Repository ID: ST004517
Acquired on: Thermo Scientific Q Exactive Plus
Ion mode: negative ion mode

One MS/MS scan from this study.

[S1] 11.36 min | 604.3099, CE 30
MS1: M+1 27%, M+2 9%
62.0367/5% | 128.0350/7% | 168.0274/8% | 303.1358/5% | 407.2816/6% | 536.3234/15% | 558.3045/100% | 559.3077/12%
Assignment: Best ion formula, uncertain: C30H47NNaO10-. This ion alone may not settle the call.
Annotated peaks: m/z 128.0350 C5H6NO3- | m/z 168.0274 C5H7NNaO4- | m/z 536.3234 C29H46NO8- (CHNaO2 lost) | m/z 558.3045 C29H45NNaO8- (CH2O2 lost)
